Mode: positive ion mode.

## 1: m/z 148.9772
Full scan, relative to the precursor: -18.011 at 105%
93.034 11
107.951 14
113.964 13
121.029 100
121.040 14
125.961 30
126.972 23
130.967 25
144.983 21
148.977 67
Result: Reads as iron adduct ion (FeC3H6N2Na+). This scan alone may not settle the call. (p = 0.94). RT 2.1 min. Collision energy 30.

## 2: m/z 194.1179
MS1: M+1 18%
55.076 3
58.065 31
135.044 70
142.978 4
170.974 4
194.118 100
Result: Neutral losses: C3H9N to 135.044. [M]+ of C11H16NO2; best candidate, uncertain: (4-carboxyphenyl)methyl-trimethylazanium, C[N+](C)(C)Cc1ccc(C(=O)O)cc1. (p = 0.57). RT 2.1 min. Collision energy 30.
Possible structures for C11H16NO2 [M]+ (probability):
  0.57 (4-carboxyphenyl)methyl-trimethylazanium, C[N+](C)(C)Cc1ccc(C(=O)O)cc1
  0.06 (3-carboxyphenyl)methyl-trimethylazanium, C[N+](C)(C)Cc1cccc(C(=O)O)c1
  0.37 not listed

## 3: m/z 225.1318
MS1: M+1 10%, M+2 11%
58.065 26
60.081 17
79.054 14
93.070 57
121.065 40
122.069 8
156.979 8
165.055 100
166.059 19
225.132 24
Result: The ion is C12H18NO3+. What was isolated is the M+1 isotope of that ion. (p = 0.98). RT 2.1 min. Collision energy 30.

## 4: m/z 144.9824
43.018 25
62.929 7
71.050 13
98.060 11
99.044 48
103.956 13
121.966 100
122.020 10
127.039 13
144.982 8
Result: Likely inorganic or metal-containing ion. This scan alone may not settle the call. (p = 0.78) The spectrum may be mixed. RT 2.1 min. Collision energy 30.

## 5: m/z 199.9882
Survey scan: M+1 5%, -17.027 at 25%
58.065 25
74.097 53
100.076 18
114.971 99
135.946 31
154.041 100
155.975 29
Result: Likely metal adduct ion. (p = 0.54). RT 2.1 min. Collision energy 30.

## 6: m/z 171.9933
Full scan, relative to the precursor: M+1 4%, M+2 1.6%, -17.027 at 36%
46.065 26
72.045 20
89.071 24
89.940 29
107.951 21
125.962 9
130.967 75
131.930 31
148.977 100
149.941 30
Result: Likely inorganic or metal-containing ion. (p = 0.80). RT 2.1 min. Collision energy 30.

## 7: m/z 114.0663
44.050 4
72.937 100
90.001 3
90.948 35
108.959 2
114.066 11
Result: Best ion formula, uncertain: C4H8N3O+. Much of the strong signal is not assigned to this ion. The spectrum may be mixed. RT 2.1 min. Collision energy 30.

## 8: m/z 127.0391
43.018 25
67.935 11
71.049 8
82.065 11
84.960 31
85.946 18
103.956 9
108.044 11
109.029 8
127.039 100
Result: The ion is C6H7O3+. The spectrum may be mixed. RT 2.1 min. Collision energy 30.

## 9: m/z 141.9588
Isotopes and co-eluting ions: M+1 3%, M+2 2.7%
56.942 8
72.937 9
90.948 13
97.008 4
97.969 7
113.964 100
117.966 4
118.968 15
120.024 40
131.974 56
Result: Likely inorganic or metal-containing ion. (p = 0.80). RT 2.1 min. Collision energy 30.

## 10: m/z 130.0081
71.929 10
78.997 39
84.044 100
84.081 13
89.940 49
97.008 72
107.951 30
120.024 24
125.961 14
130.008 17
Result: Reads as aluminium adduct ion (AlC3H5NO3+). (p = 0.52) The spectrum may be mixed. RT 2.1 min. Collision energy 30.

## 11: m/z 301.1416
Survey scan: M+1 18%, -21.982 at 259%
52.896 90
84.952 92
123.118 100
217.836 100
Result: The ion is C16H22NaO4+. Another ion of the same compound would help confirm this. Much of the strong signal is not assigned to this ion. RT 2.1 min. Collision energy 30.

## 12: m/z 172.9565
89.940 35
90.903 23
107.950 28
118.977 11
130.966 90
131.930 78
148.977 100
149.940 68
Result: Likely inorganic or metal-containing ion. (p = 0.80) The spectrum may be mixed. RT 2.1 min. Collision energy 30.

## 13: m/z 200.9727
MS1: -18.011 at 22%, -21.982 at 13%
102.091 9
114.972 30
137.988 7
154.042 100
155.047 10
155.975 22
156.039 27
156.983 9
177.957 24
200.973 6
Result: Likely inorganic or metal-containing ion. (p = 0.80). RT 2.1 min. Collision energy 30.

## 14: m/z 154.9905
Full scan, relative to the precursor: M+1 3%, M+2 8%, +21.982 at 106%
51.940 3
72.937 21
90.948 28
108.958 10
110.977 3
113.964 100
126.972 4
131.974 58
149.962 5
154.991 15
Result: Likely inorganic or metal-containing ion. (p = 0.80). RT 2.1 min. Collision energy 30.

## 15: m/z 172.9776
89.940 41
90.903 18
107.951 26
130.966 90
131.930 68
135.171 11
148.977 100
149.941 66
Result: Likely inorganic or metal-containing ion. (p = 0.80) The spectrum may be mixed. RT 2.1 min. Collision energy 30.

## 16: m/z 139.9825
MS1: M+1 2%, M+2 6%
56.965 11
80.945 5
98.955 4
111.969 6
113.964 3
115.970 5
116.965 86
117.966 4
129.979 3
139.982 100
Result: Likely inorganic or metal-containing ion. This scan alone may not settle the call. (p = 0.78). RT 2.1 min. Collision energy 30.

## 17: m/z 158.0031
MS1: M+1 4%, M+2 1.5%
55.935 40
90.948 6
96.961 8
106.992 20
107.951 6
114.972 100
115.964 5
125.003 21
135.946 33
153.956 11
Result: Likely inorganic or metal-containing ion. (p = 0.80). RT 2.1 min. Collision energy 30.

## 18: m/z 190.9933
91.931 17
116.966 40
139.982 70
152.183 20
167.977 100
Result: Likely inorganic or metal-containing ion. (p = 0.65). RT 2.1 min. Collision energy 30.

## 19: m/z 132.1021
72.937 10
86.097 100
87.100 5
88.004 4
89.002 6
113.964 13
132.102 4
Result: Neutral losses: CH2O2 to 86.097. [M+H]+ of C6H13NO2; a weak lead is Isoleucine, CCC(C)C(N)C(=O)O or something close to it. Class: Carboxylic acids and derivatives. (p = 0.60) The spectrum may be mixed. RT 2.1 min. Collision energy 30.
Possible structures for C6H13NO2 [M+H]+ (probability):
  0.60 Isoleucine, CCC(C)C(N)C(=O)O
  0.06 Leucine, CC(C)CC(N)C(=O)O
  0.34 not listed

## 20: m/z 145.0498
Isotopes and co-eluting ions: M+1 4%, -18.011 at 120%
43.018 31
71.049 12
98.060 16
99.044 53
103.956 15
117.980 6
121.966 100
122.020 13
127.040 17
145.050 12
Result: Neutral losses: H2O to 127.040, CH2O2 to 99.044, C2H2O3 to 71.049. The ion is C6H9O4+. Much of the strong signal is not assigned to this ion. RT 2.1 min. Collision energy 30.

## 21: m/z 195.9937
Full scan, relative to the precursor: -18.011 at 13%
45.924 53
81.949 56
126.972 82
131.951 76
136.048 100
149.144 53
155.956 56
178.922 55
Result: Likely inorganic or metal-containing ion. (p = 0.65). RT 2.1 min. Collision energy 30.

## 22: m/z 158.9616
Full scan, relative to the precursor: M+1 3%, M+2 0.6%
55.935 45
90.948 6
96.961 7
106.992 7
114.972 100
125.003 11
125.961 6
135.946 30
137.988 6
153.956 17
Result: Likely inorganic or metal-containing ion. (p = 0.80). RT 2.1 min. Collision energy 30.

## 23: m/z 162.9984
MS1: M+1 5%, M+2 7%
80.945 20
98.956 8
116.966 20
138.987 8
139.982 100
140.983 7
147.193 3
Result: Likely inorganic or metal-containing ion. (p = 0.80). RT 2.1 min. Collision energy 30.

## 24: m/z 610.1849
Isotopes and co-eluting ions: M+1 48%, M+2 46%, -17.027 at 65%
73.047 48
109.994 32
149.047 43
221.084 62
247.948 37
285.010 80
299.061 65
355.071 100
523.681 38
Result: Likely siloxane background ion. (p = 0.95). RT 2.1 min. Collision energy 30.

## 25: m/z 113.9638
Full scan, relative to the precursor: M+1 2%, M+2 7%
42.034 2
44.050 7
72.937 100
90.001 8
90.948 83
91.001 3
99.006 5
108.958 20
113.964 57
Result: Reads as iron adduct ion (FeC2H4NO+). (p = 0.97). RT 2.1 min. Collision energy 30.

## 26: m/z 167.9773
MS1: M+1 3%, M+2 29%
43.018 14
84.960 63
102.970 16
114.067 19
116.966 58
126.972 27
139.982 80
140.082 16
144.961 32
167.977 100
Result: Likely inorganic or metal-containing ion. (p = 0.80). RT 2.1 min. Collision energy 30.

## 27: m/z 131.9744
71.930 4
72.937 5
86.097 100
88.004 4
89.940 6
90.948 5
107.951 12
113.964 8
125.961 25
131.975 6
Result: Reads as iron adduct ion (FeC2H6NO2+). This scan alone may not settle the call. (p = 0.95) The spectrum may be mixed. RT 2.1 min. Collision energy 30.

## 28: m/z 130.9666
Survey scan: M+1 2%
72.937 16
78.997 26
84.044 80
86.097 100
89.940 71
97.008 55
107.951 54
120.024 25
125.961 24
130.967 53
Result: No formula scored well. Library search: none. RT 2.1 min. Collision energy 30.

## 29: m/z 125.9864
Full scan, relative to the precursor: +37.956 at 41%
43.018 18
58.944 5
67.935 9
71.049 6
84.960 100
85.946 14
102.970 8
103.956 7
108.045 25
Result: Likely inorganic or metal-containing ion. (p = 0.80). RT 2.1 min. Collision energy 30.

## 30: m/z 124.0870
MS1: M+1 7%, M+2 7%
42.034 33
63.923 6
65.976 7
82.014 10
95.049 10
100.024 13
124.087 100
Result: Best ion formula, uncertain: C6H10N3+. RT 2.1 min. Collision energy 30.

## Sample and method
MS platform: Thermo Orbitrap Exploris 120
Material: sterilized milk culture
Treatment: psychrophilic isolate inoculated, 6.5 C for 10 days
Group: psychrophile
Strain: isolate B61
Method: positive ion mode
This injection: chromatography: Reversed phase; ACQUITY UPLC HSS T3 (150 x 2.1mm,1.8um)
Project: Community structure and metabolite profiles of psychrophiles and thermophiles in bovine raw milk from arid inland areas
